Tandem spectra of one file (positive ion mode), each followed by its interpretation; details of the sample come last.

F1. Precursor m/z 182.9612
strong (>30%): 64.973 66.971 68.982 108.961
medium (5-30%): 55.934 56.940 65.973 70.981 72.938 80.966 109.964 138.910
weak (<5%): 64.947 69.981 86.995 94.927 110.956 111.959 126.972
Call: Likely inorganic or metal-containing ion. RT = 0.2 min

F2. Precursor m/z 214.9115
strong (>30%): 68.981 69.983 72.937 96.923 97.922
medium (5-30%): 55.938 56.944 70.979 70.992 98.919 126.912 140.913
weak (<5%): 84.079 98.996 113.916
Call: Likely inorganic or metal-containing ion. RT = 0.3 min

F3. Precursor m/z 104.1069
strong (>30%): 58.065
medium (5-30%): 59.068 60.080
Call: Composition C5H14NO+; not identified further. Class: Organonitrogen compounds. RT = 0.3 min.
Peaks:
- 58.065 C3H8N+ (loss of C2H6O)
- 60.080 C3H10N+ (loss of C2H4O)

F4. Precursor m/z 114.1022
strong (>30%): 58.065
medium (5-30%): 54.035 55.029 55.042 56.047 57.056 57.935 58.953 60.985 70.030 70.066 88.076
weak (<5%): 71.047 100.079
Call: Ion C5H12N3+, likely [M+H]+ of C5H11N3; structure open. RT = 0.3 min.
Peaks:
- 54.035 C3H4N+ (loss of C2H8N2)
- 55.029 C2H3N2+ (loss of C3H9N)
- 58.065 C3H8N+ (loss of C2H4N2)
- 70.066 C4H8N+ (loss of CH4N2)

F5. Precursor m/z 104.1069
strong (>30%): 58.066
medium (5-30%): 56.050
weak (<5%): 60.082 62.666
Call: Composition C5H14NO+; not identified further. Class: Organonitrogen compounds. RT = 0.3 min.
Peaks:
- 56.050 C3H6N+ (loss of C2H8O)
- 58.066 C3H8N+ (loss of C2H6O)

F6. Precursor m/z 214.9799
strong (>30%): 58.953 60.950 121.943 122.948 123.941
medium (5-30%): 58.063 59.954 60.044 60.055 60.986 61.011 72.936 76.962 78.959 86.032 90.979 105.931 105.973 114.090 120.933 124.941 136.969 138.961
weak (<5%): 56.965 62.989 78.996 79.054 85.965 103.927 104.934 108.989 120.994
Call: Likely inorganic or metal-containing ion. RT = 0.3 min

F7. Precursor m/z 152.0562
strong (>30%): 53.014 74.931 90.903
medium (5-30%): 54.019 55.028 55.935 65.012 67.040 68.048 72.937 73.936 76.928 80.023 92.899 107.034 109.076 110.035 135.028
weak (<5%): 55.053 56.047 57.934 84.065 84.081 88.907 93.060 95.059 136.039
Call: Composition C5H6N5O+; not identified further. Much of the strong signal is not assigned to this ion. RT = 0.3 min

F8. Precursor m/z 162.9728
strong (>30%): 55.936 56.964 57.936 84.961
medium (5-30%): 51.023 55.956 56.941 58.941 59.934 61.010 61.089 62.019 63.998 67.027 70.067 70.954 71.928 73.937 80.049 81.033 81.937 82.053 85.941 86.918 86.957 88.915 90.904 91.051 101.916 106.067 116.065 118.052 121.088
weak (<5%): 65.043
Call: Likely inorganic or metal-containing ion. A better scan would help confirm this. RT = 0.4 min

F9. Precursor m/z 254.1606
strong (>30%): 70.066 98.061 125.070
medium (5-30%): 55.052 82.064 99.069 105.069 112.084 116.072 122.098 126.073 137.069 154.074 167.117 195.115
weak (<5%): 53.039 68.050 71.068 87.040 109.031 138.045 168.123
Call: [M+H]+ of C11H19N5O2; a weak lead is Verpacamide A, NC(N)=NCCCC1NC(=O)C2CCCN2C1=O or something close to it. Class: Carboxylic acids and derivatives. RT = 0.4 min.
Peaks:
- 70.066 C4H8N+
- 82.064 C5H8N+
- 98.061 C5H8NO+
- 105.069 C8H9+
- 116.072 C5H10NO2+
- 125.070 C6H9N2O+
- 167.117 C9H15N2O+ (loss of C2H5N3O)
Possible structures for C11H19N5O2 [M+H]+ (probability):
- Verpacamide A, NC(N)=NCCCC1NC(=O)C2CCCN2C1=O, p=0.66
- other, p=0.34

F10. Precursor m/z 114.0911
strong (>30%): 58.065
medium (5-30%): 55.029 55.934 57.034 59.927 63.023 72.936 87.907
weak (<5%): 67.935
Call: Ion C6H12NO+, likely [M+H]+ of C6H11NO; structure open. RT = 0.4 min.
Peaks:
- 57.034 C3H5O+ (loss of C3H7N)
- 58.065 C3H8N+ (loss of C3H4O)

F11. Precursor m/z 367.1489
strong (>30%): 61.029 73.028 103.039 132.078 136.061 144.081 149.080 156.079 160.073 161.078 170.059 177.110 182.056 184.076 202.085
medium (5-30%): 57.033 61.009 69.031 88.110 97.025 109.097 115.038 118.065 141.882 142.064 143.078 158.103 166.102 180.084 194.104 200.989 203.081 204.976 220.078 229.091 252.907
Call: The ion at 184.076 would be the monomer if this is a proton-bound dimer. By mass alone: 144.081 C10H10N+, 118.065 C8H8N+, 103.039 C4H7O3+, 73.028 C3H5O2+, 61.029 C2H5O2+, 57.033 C3H5O+. RT = 0.5 min

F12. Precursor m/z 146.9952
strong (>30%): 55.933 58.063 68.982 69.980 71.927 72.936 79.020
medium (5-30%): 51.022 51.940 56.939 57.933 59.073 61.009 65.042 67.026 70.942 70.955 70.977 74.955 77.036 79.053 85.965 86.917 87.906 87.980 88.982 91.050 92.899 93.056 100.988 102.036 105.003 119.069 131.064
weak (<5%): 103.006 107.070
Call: Likely inorganic or metal-containing ion. RT = 0.5 min

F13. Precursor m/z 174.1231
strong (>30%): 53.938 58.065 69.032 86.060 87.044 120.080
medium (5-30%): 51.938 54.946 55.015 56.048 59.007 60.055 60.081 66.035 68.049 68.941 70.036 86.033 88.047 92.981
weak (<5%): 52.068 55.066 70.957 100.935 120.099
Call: Ion C7H16N3O2+, likely [M+H]+ of C7H15N3O2; structure open. RT = 0.5 min.
Peaks:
- 56.048 C3H6N+
- 58.065 C3H8N+
- 60.081 C3H10N+
- 68.049 C4H6N+
- 86.060 C4H8NO+ (loss of C3H8N2O)
- 87.044 C4H7O2+ (loss of C3H9N3)

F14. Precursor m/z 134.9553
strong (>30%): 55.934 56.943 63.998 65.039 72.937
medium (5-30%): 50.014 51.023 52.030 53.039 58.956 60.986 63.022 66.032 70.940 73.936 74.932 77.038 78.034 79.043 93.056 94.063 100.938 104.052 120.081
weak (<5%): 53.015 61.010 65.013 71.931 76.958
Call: Likely iron adduct ion: FeC2H7OS+. RT = 0.5 min

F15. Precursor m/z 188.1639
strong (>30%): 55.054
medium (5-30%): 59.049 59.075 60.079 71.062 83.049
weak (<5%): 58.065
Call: Ion C10H22NO2+, likely [M]+ of C10H22NO2; structure open. Class: Fatty Acyls. RT = 0.6 min.
Peaks:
- 55.054 C4H7+
- 59.049 C3H7O+
- 60.079 C3H10N+
- 83.049 C5H7O+
Possible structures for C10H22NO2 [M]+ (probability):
- CCOC(=O)CCCC[N+](C)(C)C (in silico), p=0.18
- other, p=0.82

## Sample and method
Source given for the study: Marine sponges, algae and tunicates
Study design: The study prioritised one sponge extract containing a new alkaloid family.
Method: UPLC-QTOF MS/MS, Agilent 6545
Extract: n-BuOH partition of EtOH extract
Material: marine sponge n-BuOH extract
Project: Marine Specimens Lab
